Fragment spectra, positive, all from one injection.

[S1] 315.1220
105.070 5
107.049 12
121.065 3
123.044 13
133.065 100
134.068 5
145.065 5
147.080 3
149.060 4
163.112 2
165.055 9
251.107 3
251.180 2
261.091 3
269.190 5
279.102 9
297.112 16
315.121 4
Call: Tentatively 6-Hydroxyenterolactone, O=C1OCC(Cc2cccc(O)c2)C1Cc1cc(O)ccc1O or a related isomer (C18H18O5, [M+H]+). Confidence 0.52. It comes off at 3.6 min.
Fragment ions: 315.121: C18H19O5+ precursor | 297.112: C18H17O4+ loss of H2O | 279.102: C18H15O3+ loss of 2 H2O | 165.055: C9H9O3+ | 149.060: C9H9O2+ | 145.065: C10H9O+ | 133.065: C9H9O+ | 123.044: C7H7O2+ | 107.049: C7H7O+ | 105.070: C8H9+
Structure candidates for C18H18O5 [M+H]+, most likely first: 26% 5-Hydroxyenterolactone, O=C1OCC(Cc2cccc(O)c2)C1Cc1cc(O)cc(O)c1 | 10% 4'-Hydroxyenterolactone, O=C1OCC(Cc2ccc(O)c(O)c2)C1Cc1cccc(O)c1 | 8% 4-Hydroxyenterolactone, O=C1OCC(Cc2cccc(O)c2)C1Cc1ccc(O)c(O)c1 | 4% 6'-Hydroxyenterolactone, O=C1OCC(Cc2cc(O)ccc2O)C1Cc1cccc(O)c1 | 4% 6-Hydroxyenterolactone, O=C1OCC(Cc2cccc(O)c2)C1Cc1cc(O)ccc1O | 48% none of these

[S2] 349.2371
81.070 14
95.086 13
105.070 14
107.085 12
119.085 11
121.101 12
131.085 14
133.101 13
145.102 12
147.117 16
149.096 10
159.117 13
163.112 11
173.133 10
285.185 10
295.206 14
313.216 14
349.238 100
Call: Tentatively Alfadolone, CC12CC(=O)C3C(CCC4CC(O)CCC43C)C1CCC2C(=O)CO or a related isomer (C21H32O4, [M+H]+). Confidence 0.67. It comes off at 3.6 min.
Fragment ions: 349.238: C21H33O4+ precursor | 313.216: C21H29O2+ loss of 2 H2O | 295.206: C21H27O+ loss of 3 H2O | 285.185: C19H25O2+ loss of C2H8O2 | 173.133: C13H17+ | 163.112: C11H15O+ | 159.117: C12H15+ | 149.096: C10H13O+ | 147.117: C11H15+ | 145.102: C11H13+ | 133.101: C10H13+ | 131.085: C10H11+ | 121.101: C9H13+ | 119.085: C9H11+ | 107.085: C8H11+ | 105.070: C8H9+ | 95.086: C7H11+ | 81.070: C6H9+
Structure candidates for C21H32O4 [M+H]+, most likely first: 46% Alfadolone, CC12CC(=O)C3C(CCC4CC(O)CCC43C)C1CCC2C(=O)CO | 20% CC(=O)C1(O)CCC2C3CCC4CC(O)CCC4(C)C3C(=O)CC21C | 7% CC(=O)C1CCC2C3CCC4CC(O)C(O)CC4(C)C3C(=O)CC12C | 27% none of these

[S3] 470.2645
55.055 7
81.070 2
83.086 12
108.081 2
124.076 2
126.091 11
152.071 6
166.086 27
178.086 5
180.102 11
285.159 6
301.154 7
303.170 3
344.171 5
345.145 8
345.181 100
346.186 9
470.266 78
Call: Tentative composition C26H36N3O5+. May be an in-source fragment. Confidence 0.88. It comes off at 3.6 min.
Fragment ions: 470.266: C26H36N3O5+ precursor | 345.181: C19H25N2O4+ | 345.145: C18H21N2O5+ | 301.154: C17H21N2O3+ | 285.159: C17H21N2O2+ | 180.102: C10H14NO2+ | 178.086: C10H12NO2+ | 166.086: C9H12NO2+ | 152.071: C8H10NO2+ | 126.091: C7H12NO+ | 83.086: C6H11+ | 55.055: C4H7+

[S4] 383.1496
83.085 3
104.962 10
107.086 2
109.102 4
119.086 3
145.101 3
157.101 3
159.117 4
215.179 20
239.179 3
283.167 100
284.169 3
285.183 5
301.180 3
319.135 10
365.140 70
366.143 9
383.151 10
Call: Tentative composition C17H28NaO6S+. Confidence 0.64. It comes off at 3.6 min.
Fragment ions: 383.151: C17H28NaO6S+ precursor | 365.140: C17H26NaO5S+ loss of H2O | 319.135: C16H24NaO3S+ loss of CH2O2 + H2O | 285.183: C17H26NaO2+ loss of H2O4S | 215.179: C16H23+ | 159.117: C12H15+ | 104.962: H2NaO3S+

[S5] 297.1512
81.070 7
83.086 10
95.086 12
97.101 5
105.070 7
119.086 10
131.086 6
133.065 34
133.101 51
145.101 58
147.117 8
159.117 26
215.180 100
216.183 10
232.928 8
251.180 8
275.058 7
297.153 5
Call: Tentative formulas, best first: C16H25O3S+ (score 0.57, explains 82%). Assuming C16H25O3S+: fragments: 215.180 C16H23+, 159.117 C12H15+, 147.117 C11H15+, 145.101 C11H13+, 133.101 C10H13+, 133.065 C9H9O+, 131.086 C10H11+, 119.086 C9H11+, 105.070 C8H9+, 97.101 C7H13+, 95.086 C7H11+, 83.086 C6H11+, 81.070 C6H9+. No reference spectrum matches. It comes off at 3.6 min.

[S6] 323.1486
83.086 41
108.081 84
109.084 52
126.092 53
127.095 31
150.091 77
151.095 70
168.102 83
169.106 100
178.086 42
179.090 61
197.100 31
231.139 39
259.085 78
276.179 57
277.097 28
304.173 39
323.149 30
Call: Composition C17H23O6+; not identified further. A better scan would help confirm this. Much of the strong signal is not assigned to this ion. It comes off at 3.6 min.

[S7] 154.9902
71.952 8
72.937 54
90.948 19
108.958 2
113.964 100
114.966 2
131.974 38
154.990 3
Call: Reads as inorganic or metal-containing ion. Confidence 0.80. It comes off at 3.7 min.

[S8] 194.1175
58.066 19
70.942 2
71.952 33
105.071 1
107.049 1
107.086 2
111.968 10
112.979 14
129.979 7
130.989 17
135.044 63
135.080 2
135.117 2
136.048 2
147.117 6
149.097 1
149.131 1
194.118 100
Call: C11H16NO2+; most likely C11H16NO2 as [M]+. No structure assigned. Confidence 0.81. It comes off at 3.7 min.
Fragment ions: 194.118: C11H16NO2+ precursor | 135.044: C8H7O2+ loss of C3H9N | 58.066: C3H8N+
Structure candidates for C11H16NO2 [M]+, most likely first: 48% (4-carboxyphenyl)methyl-trimethylazanium, C[N+](C)(C)Cc1ccc(C(=O)O)cc1 | 3% (3-carboxyphenyl)methyl-trimethylazanium, C[N+](C)(C)Cc1cccc(C(=O)O)c1 | 49% none of these

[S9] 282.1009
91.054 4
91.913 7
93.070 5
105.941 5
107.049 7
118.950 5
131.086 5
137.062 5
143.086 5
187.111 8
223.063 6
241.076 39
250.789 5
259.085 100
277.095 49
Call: Reads as metal adduct ion. Confidence 0.75. It comes off at 3.7 min.

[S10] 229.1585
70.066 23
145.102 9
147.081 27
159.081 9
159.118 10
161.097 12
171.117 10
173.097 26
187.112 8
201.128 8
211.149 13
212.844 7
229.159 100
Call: Neutral losses: H2O to 211.149, C2H4 to 201.128, C4H8 to 173.097, C5H8 to 161.097. Small ions: 171.117 C13H15+, 159.118 C12H15+. No formula scored well. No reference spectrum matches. It comes off at 3.7 min.

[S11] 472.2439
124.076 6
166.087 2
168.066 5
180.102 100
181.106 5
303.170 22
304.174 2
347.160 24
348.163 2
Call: Composition C25H34N3O6+; not identified further. A better scan would help confirm this. Confidence 0.90. It comes off at 3.7 min.
Fragment ions: 347.160: C18H23N2O5+ | 303.170: C17H23N2O3+ | 180.102: C10H14NO2+ | 168.066: C8H10NO3+ | 124.076: C7H10NO+

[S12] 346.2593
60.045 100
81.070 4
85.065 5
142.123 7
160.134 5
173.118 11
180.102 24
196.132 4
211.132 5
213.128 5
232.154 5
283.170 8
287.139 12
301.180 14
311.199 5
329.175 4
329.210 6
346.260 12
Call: Tentative composition C18H36NO5+. A better scan would help confirm this. Confidence 0.51. It comes off at 3.7 min.
Fragment ions: 346.260: C18H36NO5+ precursor | 232.154: C11H22NO4+ | 180.102: C10H14NO2+ | 173.118: C9H17O3+ | 160.134: C8H18NO2+ | 142.123: C8H16NO+ | 85.065: C5H9O+ | 60.045: C2H6NO+

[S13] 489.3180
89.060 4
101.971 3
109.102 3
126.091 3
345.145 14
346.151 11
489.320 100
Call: Tentative composition C27H46NaO6+. A better scan would help confirm this. It comes off at 3.8 min.

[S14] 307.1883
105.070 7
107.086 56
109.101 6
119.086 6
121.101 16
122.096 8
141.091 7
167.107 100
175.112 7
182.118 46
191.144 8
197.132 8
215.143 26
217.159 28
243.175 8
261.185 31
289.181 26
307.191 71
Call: Tentative composition C18H27O4+. Confidence 0.80. It comes off at 3.8 min.
Fragment ions: 307.191: C18H27O4+ precursor | 289.181: C18H25O3+ loss of H2O | 261.185: C17H25O2+ loss of CH2O2 | 243.175: C17H23O+ loss of CH2O2 + H2O | 217.159: C15H21O+ loss of C3H6O3 | 215.143: C15H19O+ loss of C3H8O3 | 197.132: C15H17+ | 191.144: C13H19O+ | 175.112: C12H15O+ | 167.107: C10H15O2+ | 141.091: C8H13O2+ | 121.101: C9H13+ | 119.086: C9H11+ | 109.101: C8H13+ | 107.086: C8H11+ | 105.070: C8H9+

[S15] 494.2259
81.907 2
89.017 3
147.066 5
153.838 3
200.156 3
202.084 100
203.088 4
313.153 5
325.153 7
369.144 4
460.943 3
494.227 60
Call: Tentative composition C25H33N3NaO6+. This ion alone may not settle the call. Confidence 0.89. It comes off at 3.8 min.
Fragment ions: 494.227: C25H33N3NaO6+ precursor | 325.153: C17H22N2NaO3+ | 313.153: C16H22N2NaO3+ | 202.084: C10H13NNaO2+ | 147.066: C6H11O4+

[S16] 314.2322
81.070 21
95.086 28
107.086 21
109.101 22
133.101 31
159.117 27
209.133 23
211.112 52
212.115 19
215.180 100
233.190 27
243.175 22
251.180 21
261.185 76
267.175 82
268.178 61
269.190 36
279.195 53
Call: C17H32NO4+; most likely C17H28O4 as [M+NH4]+. No structure assigned. Confidence 0.87. It comes off at 3.8 min.
Fragment ions: 279.195: C17H27O3+ loss of H2O + NH3 | 261.185: C17H25O2+ loss of 2 H2O + NH3 | 243.175: C17H23O+ loss of H9NO3 | 233.190: C16H25O+ loss of CH7NO3 | 215.180: C16H23+ loss of CH9NO4 | 159.117: C12H15+ | 133.101: C10H13+ | 109.101: C8H13+ | 107.086: C8H11+ | 95.086: C7H11+ | 81.070: C6H9+

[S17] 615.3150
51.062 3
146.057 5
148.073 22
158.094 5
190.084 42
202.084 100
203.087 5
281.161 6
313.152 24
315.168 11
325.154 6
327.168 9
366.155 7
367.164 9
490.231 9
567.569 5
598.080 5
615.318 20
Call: Tentatively Urobilinogen, CCC1=C(C)C(Cc2[nH]c(Cc3[nH]c(CC4NC(=O)C(C)=C4CC)c(C)c3CCC(=O)O)c(CCC(=O)O)c2C)NC1=O (C33H44N4O6, [M+Na]+). Confidence 0.68. It comes off at 3.8 min.
Fragment ions: 615.318: C33H44N4NaO6+ precursor | 490.231: C26H33N3NaO5+ | 367.164: C19H24N2NaO4+ | 325.154: C17H22N2NaO3+ | 281.161: C13H21N4O3+ | 202.084: C10H13NNaO2+ | 190.084: C9H13NNaO2+ | 158.094: C9H13NNa+ | 148.073: C7H11NNaO+ | 146.057: C7H9NNaO+
Structure candidates for C33H44N4O6 [M+Na]+, most likely first: 68% Urobilinogen, CCC1=C(C)C(Cc2[nH]c(Cc3[nH]c(CC4NC(=O)C(C)=C4CC)c(C)c3CCC(=O)O)c(CCC(=O)O)c2C)NC1=O | 8% CCC1=C(C)C(Cc2[nH]c(Cc3[nH]c(CC4NC(=O)C(CC)=C4C)c(C)c3CCC(=O)O)c(CCC(=O)O)c2C)NC1=O | 24% none of these

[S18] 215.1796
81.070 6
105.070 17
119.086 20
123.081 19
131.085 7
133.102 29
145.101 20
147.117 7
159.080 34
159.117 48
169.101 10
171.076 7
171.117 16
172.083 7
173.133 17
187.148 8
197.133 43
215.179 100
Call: Composition C16H23+; not identified further. A better scan would help confirm this. Confidence 0.96. It comes off at 3.8 min.
Fragment ions: 215.179: C16H23+ precursor | 187.148: C14H19+ loss of C2H4 | 173.133: C13H17+ loss of C3H6 | 171.117: C13H15+ loss of C3H8 | 159.117: C12H15+ loss of C4H8 | 147.117: C11H15+ loss of C5H8 | 145.101: C11H13+ loss of C5H10 | 133.102: C10H13+ loss of C6H10 | 131.085: C10H11+ loss of C6H12 | 119.086: C9H11+ loss of C7H12 | 105.070: C8H9+ | 81.070: C6H9+

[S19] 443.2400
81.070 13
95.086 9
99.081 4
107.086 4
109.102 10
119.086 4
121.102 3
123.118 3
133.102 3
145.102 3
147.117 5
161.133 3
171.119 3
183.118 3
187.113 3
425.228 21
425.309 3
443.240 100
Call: Tentative composition C24H36NaO6+. Confidence 0.77. It comes off at 3.9 min.
Fragment ions: 443.240: C24H36NaO6+ precursor | 187.113: C13H15O+ | 161.133: C12H17+ | 147.117: C11H15+ | 145.102: C11H13+ | 133.102: C10H13+ | 123.118: C9H15+ | 121.102: C9H13+ | 119.086: C9H11+ | 109.102: C8H13+ | 107.086: C8H11+ | 99.081: C6H11O+ | 95.086: C7H11+ | 81.070: C6H9+

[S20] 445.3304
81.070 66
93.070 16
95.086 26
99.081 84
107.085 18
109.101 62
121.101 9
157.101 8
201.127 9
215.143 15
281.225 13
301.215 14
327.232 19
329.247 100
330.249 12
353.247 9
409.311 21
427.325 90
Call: C28H45O4+; most likely C28H44O4 as [M+H]+. No structure assigned. Class: Steroids and steroid derivatives. Confidence 0.81. It comes off at 3.9 min.
Fragment ions: 409.311: C28H41O2+ loss of 2 H2O | 329.247: C22H33O2+ | 327.232: C22H31O2+ | 215.143: C15H19O+ | 201.127: C14H17O+ | 157.101: C12H13+ | 121.101: C9H13+ | 109.101: C8H13+ | 107.085: C8H11+ | 99.081: C6H11O+ | 95.086: C7H11+ | 93.070: C7H9+ | 81.070: C6H9+

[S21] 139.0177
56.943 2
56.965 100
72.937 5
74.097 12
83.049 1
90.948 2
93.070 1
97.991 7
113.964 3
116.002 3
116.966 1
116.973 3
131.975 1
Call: Reads as inorganic or metal-containing ion. Confidence 0.80. It comes off at 3.9 min.

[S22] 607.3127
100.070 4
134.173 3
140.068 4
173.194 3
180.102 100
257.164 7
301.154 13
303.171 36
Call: Tentative composition C33H43N4O7+. Class: Tetrapyrroles and derivatives. Confidence 0.72. It comes off at 3.9 min.
Fragment ions: 303.171: C17H23N2O3+ | 301.154: C17H21N2O3+ | 257.164: C16H21N2O+ | 180.102: C10H14NO2+

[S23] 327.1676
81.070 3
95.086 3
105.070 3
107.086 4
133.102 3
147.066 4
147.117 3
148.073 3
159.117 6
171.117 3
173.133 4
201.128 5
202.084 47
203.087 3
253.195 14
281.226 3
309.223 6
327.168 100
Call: Small ions: 173.133 C13H17+, 171.117 C13H15+, 159.117 C12H15+, 147.117 C11H15+, 147.066 C6H11O4+, 133.102 C10H13+, 107.086 C8H11+, 105.070 C8H9+, 95.086 C7H11+, 81.070 C6H9+. No formula scored well. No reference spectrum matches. It comes off at 3.9 min.

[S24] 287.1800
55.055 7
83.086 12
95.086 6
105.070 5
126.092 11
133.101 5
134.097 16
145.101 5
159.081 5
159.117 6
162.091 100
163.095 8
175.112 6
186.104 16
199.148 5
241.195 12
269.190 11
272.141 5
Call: Small ions: 126.092 C7H12NO+, 105.070 C8H9+, 95.086 C7H11+, 83.086 C6H11+, 55.055 C4H7+. No formula scored well. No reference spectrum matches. It comes off at 4.0 min.

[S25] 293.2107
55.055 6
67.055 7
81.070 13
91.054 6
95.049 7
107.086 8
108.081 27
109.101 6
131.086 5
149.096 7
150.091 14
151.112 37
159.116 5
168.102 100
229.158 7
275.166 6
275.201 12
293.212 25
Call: Composition C18H29O3+; not identified further. Much of the strong signal is not assigned to this ion. It comes off at 4.0 min.

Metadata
Source: Rattus norvegicus
Mass spectrometer: Q Exactive
Preparation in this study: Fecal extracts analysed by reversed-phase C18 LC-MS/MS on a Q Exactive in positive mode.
Treatment: control diet
Setting: chronic disruption of rhythms
Material: feces
Data set: ONR Primary - Rat - fecal
